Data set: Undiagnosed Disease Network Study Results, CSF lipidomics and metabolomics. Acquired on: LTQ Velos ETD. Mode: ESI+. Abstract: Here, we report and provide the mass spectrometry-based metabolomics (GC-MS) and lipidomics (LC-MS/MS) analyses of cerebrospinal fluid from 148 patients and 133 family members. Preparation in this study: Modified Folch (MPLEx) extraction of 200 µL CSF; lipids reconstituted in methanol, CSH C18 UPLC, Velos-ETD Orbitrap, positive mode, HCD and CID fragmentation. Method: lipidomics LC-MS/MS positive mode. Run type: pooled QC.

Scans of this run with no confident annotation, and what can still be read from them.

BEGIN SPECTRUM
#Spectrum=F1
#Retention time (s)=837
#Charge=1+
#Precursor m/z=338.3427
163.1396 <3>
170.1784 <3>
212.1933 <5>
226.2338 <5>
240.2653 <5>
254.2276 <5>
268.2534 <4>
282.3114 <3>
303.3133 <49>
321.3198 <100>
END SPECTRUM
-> Composition C22H44NO+; not identified further. A better scan would help confirm this.

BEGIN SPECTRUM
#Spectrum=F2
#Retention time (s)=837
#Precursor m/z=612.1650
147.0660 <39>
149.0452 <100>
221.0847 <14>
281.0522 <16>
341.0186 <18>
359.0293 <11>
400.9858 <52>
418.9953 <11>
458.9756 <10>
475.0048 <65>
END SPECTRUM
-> Reads as siloxane background ion. (p = 0.95)

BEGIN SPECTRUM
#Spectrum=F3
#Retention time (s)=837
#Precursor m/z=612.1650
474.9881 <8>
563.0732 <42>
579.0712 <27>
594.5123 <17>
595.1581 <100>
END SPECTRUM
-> Reads as siloxane background ion. A better scan would help confirm this. (p = 0.93)

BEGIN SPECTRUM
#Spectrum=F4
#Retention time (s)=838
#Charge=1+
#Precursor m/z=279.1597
121.1014 <2>
149.0238 <100> C8H5O3+
279.1573 <9> C16H23O4+ (precursor)
END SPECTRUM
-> Likely formula C16H22O4 ([M+H]+, ion C16H23O4+). (p = 0.89).
Possible structures for C16H22O4 [M+H]+ (probability): Dibutyl phthalate, CCCCOC(=O)c1ccccc1C(=O)OCCCC 0.20 | Diisobutyl phthalate, CC(C)COC(=O)c1ccccc1C(=O)OCC(C)C 0.07 | Octyl hydrogen phthalate, CCCCCCCCOC(=O)c1ccccc1C(=O)O 0.06 | other 0.67

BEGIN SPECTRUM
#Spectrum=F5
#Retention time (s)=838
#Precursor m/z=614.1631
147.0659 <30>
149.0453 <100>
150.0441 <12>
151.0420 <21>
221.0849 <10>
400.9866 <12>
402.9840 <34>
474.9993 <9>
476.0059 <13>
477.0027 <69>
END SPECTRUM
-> Reads as siloxane background ion. (p = 0.95)

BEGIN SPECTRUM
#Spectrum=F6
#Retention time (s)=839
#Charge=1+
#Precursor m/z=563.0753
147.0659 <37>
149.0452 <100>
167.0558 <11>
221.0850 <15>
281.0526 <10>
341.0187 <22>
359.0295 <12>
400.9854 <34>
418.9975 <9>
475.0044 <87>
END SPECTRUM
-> Reads as siloxane background ion. (p = 0.95)

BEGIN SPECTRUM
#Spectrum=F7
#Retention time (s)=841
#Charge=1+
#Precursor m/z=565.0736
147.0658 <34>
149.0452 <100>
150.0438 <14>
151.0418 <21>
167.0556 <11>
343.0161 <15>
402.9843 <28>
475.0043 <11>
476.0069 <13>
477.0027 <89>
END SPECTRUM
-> Reads as siloxane background ion. (p = 0.95)

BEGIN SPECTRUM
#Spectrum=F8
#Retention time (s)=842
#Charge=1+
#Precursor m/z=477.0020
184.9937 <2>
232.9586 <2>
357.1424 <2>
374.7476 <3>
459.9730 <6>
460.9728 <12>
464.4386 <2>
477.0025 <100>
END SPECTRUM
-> Reads as inorganic or metal-containing ion. (p = 0.65)

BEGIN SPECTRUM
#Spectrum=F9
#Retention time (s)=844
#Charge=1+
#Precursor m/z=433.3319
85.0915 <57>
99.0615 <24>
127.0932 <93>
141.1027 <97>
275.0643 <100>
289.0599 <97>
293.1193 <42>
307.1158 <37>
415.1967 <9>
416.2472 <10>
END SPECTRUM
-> Ion formula probably C27H45O4+. A better scan would help confirm this. Some main peaks are unassigned, so the spectrum may be mixed.

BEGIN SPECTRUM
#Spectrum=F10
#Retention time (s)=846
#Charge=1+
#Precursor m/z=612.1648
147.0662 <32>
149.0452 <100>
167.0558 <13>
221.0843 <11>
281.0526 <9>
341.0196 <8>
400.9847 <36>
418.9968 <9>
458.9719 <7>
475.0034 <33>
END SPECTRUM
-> Reads as siloxane background ion. (p = 0.95)

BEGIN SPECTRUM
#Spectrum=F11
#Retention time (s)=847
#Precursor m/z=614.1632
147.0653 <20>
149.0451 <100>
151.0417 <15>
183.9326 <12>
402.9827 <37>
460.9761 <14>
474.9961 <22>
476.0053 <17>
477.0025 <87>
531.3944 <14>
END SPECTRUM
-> Reads as siloxane background ion. (p = 0.95)

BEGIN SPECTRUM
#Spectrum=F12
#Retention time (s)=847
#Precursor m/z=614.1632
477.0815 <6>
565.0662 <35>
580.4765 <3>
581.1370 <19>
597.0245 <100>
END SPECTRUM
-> Reads as siloxane background ion. A better scan would help confirm this. (p = 0.93)

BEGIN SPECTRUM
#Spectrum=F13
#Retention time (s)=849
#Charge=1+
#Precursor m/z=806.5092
152.0072 <6> C3H3N3NaO3+
219.1749 <5> C15H23O+
241.1571 <5> C15H22NaO+
370.1750 <25> C18H25N3NaO4+
588.3431 <17>
806.5098 <100> C48H69N3NaO6+ (precursor)
END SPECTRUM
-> Tentatively CC(C)Cc1cc(Cn2c(=O)n(Cc3cc(CC(C)C)c(O)c(C(C)(C)C)c3)c(=O)n(Cc3cc(CC(C)C)c(O)c(C(C)(C)C)c3)c2=O)cc(C(C)(C)C)c1O or a related isomer (C48H69N3O6, [M+Na]+). (p = 0.51).
Possible structures for C48H69N3O6 [M+Na]+ (probability): Irganox 3114, CC(C)(C)c1cc(Cn2c(=O)n(Cc3cc(C(C)(C)C)c(O)c(C(C)(C)C)c3)c(=O)n(Cc3cc(C(C)(C)C)c(O)c(C(C)(C)C)c3)c2=O)cc(C(C)(C)C)c1O 0.30 | CC(C)Cc1cc(Cn2c(=O)n(Cc3cc(CC(C)C)c(O)c(C(C)(C)C)c3)c(=O)n(Cc3cc(CC(C)C)c(O)c(C(C)(C)C)c3)c2=O)cc(C(C)(C)C)c1O 0.03 | other 0.67

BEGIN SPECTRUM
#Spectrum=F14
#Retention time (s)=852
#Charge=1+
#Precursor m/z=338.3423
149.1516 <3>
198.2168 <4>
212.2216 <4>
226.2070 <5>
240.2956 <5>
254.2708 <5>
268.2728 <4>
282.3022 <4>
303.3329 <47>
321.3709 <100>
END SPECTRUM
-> Ion formula probably C22H44NO+. A better scan would help confirm this. Some main peaks are unassigned, so the spectrum may be mixed.

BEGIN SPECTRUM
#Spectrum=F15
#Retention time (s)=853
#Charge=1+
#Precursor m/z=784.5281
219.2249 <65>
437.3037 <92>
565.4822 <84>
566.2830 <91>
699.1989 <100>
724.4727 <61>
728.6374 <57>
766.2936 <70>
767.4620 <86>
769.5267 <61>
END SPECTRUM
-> Ion formula probably C48H70N3O6+. Another ion of the same compound would help confirm this.

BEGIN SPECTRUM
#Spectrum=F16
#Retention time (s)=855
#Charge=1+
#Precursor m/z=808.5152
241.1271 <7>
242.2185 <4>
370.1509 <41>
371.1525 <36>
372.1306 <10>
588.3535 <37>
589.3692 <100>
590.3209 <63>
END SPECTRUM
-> Ion formula probably C48H69N3NaO6+. The selected precursor is its M+2 isotope peak. (p = 0.67)

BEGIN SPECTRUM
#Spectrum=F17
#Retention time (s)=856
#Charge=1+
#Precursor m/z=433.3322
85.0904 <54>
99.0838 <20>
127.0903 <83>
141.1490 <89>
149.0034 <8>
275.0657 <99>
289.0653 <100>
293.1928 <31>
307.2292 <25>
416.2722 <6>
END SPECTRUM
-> Ion formula probably C27H45O4+. A better scan would help confirm this. Some main peaks are unassigned, so the spectrum may be mixed.

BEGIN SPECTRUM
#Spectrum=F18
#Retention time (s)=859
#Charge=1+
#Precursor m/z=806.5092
152.0072 <5> C3H3N3NaO3+
219.1750 <4> C15H23O+
241.1571 <4> C15H22NaO+
370.1750 <22> C18H25N3NaO4+
588.3430 <16>
806.5099 <100> C48H69N3NaO6+ (precursor)
END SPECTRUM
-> Tentatively CC(C)Cc1cc(Cn2c(=O)n(Cc3cc(CC(C)C)c(O)c(C(C)(C)C)c3)c(=O)n(Cc3cc(CC(C)C)c(O)c(C(C)(C)C)c3)c2=O)cc(C(C)(C)C)c1O or a related isomer (C48H69N3O6, [M+Na]+). Class: Benzene and substituted derivatives. (p = 0.51).
Possible structures for C48H69N3O6 [M+Na]+ (probability): Irganox 3114, CC(C)(C)c1cc(Cn2c(=O)n(Cc3cc(C(C)(C)C)c(O)c(C(C)(C)C)c3)c(=O)n(Cc3cc(C(C)(C)C)c(O)c(C(C)(C)C)c3)c2=O)cc(C(C)(C)C)c1O 0.30 | CC(C)Cc1cc(Cn2c(=O)n(Cc3cc(CC(C)C)c(O)c(C(C)(C)C)c3)c(=O)n(Cc3cc(CC(C)C)c(O)c(C(C)(C)C)c3)c2=O)cc(C(C)(C)C)c1O 0.03 | other 0.67

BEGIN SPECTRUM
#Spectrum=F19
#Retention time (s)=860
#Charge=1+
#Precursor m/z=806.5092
241.2153 <6>
370.1447 <47> C24H20NO3+
588.3199 <100> C36H43N3NaO3+
589.0428 <3>
END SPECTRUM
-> Likely formula C48H69N3O6 ([M+Na]+, ion C48H69N3NaO6+). Class: Benzene and substituted derivatives. A better scan would help confirm this. (p = 0.75).
Possible structures for C48H69N3O6 [M+Na]+ (probability): Irganox 3114, CC(C)(C)c1cc(Cn2c(=O)n(Cc3cc(C(C)(C)C)c(O)c(C(C)(C)C)c3)c(=O)n(Cc3cc(C(C)(C)C)c(O)c(C(C)(C)C)c3)c2=O)cc(C(C)(C)C)c1O 0.30 | other 0.70

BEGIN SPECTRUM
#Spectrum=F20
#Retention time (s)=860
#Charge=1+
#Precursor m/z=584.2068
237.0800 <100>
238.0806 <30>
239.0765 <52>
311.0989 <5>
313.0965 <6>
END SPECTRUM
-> Tentative formulas, best first: C29H34N3O8S+ (score 0.24, explains 100%).

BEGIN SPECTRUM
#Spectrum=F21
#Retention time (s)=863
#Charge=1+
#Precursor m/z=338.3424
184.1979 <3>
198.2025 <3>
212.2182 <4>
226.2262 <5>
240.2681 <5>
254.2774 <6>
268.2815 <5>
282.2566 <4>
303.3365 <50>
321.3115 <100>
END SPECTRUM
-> Composition C22H44NO+; not identified further. A better scan would help confirm this.

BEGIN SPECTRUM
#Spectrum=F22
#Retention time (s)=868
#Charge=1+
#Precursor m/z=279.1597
149.0237 <100> C8H5O3+
279.1574 <11> C16H23O4+ (precursor)
END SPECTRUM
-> Tentatively Dibutyl phthalate, CCCCOC(=O)c1ccccc1C(=O)OCCCC or a related isomer (C16H22O4, [M+H]+). Class: Benzene and substituted derivatives. (p = 0.51).
Possible structures for C16H22O4 [M+H]+ (probability): Dibutyl phthalate, CCCCOC(=O)c1ccccc1C(=O)OCCCC 0.51 | Diisobutyl phthalate, CC(C)COC(=O)c1ccccc1C(=O)OCC(C)C 0.07 | MEHP, CCCCC(CC)COC(=O)c1ccccc1C(=O)O 0.05 | other 0.37

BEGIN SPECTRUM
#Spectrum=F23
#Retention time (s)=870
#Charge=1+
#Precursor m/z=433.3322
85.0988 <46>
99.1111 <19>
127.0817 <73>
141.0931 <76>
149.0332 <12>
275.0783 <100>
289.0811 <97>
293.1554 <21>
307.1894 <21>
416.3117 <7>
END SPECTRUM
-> Ion formula probably C27H45O4+. A better scan would help confirm this. Some main peaks are unassigned, so the spectrum may be mixed.

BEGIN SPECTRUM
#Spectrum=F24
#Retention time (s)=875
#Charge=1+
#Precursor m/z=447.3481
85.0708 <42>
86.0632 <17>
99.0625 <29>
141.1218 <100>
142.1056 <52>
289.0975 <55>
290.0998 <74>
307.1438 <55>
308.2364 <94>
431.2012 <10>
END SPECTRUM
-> Ion formula probably C28H47O4+. A better scan would help confirm this. Some main peaks are unassigned, so the spectrum may be mixed.

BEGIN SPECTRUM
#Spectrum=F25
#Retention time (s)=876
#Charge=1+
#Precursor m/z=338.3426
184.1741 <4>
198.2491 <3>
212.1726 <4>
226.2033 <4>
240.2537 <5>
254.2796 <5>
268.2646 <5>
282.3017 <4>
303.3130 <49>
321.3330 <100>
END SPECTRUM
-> Composition C22H44NO+; not identified further. A better scan would help confirm this. Some main peaks are unassigned, so the spectrum may be mixed.

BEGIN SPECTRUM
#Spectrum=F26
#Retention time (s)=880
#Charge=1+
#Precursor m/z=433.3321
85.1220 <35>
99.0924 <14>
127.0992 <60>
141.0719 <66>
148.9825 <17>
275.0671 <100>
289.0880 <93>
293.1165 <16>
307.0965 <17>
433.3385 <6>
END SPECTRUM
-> Ion formula probably C27H45O4+. A better scan would help confirm this. Some main peaks are unassigned, so the spectrum may be mixed.

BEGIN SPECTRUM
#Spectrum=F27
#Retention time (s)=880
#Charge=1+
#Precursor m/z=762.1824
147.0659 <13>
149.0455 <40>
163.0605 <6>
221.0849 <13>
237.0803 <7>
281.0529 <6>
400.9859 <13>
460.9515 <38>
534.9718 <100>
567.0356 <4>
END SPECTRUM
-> Reads as siloxane background ion. A better scan would help confirm this. (p = 0.93)

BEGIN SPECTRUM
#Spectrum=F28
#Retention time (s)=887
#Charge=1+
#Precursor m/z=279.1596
149.0238 <100> C8H5O3+
END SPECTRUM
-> Likely formula C16H22O4 ([M+H]+, ion C16H23O4+). Class: Benzene and substituted derivatives. (p = 0.77).
Possible structures for C16H22O4 [M+H]+ (probability): Dibutyl phthalate, CCCCOC(=O)c1ccccc1C(=O)OCCCC 0.27 | Octyl hydrogen phthalate, CCCCCCCCOC(=O)c1ccccc1C(=O)O 0.07 | Diisobutyl phthalate, CC(C)COC(=O)c1ccccc1C(=O)OCC(C)C 0.07 | other 0.59

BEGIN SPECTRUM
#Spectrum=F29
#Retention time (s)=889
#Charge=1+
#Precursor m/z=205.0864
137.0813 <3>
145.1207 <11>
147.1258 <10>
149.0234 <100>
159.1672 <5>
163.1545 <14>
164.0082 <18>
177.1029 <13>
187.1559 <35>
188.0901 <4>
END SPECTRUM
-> Ion formula probably C12H13O3+.

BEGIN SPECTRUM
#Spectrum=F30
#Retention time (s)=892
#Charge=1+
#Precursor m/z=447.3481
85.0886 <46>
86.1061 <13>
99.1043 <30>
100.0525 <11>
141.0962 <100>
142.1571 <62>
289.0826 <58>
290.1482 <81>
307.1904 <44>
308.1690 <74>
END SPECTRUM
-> Ion formula probably C28H47O4+. A better scan would help confirm this. Some main peaks are unassigned, so the spectrum may be mixed.
